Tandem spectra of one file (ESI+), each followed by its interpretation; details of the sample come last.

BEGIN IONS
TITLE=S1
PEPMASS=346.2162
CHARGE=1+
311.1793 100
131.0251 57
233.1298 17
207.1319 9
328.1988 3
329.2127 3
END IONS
Losses from the precursor: H2O + NH3 to 311.1793. Ion formula probably C24H28NO+. This scan alone may not settle the call. (p = 0.81). Elutes at 15.8 min.

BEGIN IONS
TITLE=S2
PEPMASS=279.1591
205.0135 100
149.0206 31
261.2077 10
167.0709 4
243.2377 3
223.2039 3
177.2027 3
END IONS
Ion formula C16H23O4+; adduct and structure open. This scan alone may not settle the call. Some main peaks are unassigned, so the spectrum may be mixed. Elutes at 16.4 min.

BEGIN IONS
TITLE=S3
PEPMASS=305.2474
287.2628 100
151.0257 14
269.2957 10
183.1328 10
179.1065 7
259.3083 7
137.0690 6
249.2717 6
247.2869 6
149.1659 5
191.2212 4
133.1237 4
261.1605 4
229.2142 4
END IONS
Ion formula C20H33O2+; adduct and structure open. This scan alone may not settle the call. Some main peaks are unassigned, so the spectrum may be mixed. Elutes at 16.5 min.

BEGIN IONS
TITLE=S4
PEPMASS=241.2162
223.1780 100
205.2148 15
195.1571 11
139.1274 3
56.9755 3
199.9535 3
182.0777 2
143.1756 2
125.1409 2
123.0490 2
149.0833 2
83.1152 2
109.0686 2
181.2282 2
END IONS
Ion formula C15H29O2+; adduct and structure open. This scan alone may not settle the call. Some main peaks are unassigned, so the spectrum may be mixed. Elutes at 16.8 min.

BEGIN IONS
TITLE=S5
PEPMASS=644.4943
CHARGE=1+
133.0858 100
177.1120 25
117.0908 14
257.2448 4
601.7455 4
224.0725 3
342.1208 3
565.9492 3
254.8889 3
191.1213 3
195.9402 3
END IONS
Main product ions: 177.1120 C8H17O4+, 133.0858 C6H13O3+, 117.0908 C6H13O2+. [M+NH4]+ of C32H66O11; a weak lead is CCCCCCCCCCCCOCCOCCOCCOCCOCCOCCOCCOCCOCCOCCO or something close to it. (p = 0.55). Elutes at 17.1 min.
Structure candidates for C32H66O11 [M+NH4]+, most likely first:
  CCCCCCCCCCCCOCCOCCOCCOCCOCCOCCOCCOCCOCCOCCO (0.55)
  other (0.45)

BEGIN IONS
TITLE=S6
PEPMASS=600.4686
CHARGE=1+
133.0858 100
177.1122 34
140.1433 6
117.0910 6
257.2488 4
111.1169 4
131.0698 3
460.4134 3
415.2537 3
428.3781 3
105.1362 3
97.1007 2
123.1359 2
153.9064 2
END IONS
Assigned ions: 177.1122 C8H17O4+, 133.0858 C6H13O3+, 117.0910 C6H13O2+. [M+NH4]+ of C30H62O10; probably Polidocanol, CCCCCCCCCCCCOCCOCCOCCOCCOCCOCCOCCOCCOCCO or a near isomer. (p = 0.89). Elutes at 17.3 min.
Structure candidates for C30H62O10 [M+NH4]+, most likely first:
  Polidocanol, CCCCCCCCCCCCOCCOCCOCCOCCOCCOCCOCCOCCOCCO (0.89)
  other (0.11)

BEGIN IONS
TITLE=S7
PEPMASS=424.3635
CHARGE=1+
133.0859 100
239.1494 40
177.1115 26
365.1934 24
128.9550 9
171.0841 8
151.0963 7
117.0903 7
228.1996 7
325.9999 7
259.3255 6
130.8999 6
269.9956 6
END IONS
Assigned ions: 239.1494 C10H23O6+, 151.0963 C6H15O4+. [M+NH4]+ of C22H46O6; probably Laureth-5, CCCCCCCCCCCCOCCOCCOCCOCCOCCO or a near isomer. (p = 0.89). Elutes at 17.3 min.
Structure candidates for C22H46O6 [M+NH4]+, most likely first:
  Laureth-5, CCCCCCCCCCCCOCCOCCOCCOCCOCCO (0.39)
  other (0.61)

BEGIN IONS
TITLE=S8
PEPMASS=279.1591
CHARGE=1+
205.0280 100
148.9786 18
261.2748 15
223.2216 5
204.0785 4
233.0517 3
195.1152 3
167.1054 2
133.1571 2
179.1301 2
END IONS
Ion formula C16H23O4+; adduct and structure open. This scan alone may not settle the call. Some main peaks are unassigned, so the spectrum may be mixed. Elutes at 17.4 min.

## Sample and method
Sample origin: Homo sapiens
MS platform: LTQ Orbitrap Velos
Time: 12 h
Method: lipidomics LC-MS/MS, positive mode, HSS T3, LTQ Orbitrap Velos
Material: primary lung fibroblasts
Treatment: mock infection (no virus)
Project: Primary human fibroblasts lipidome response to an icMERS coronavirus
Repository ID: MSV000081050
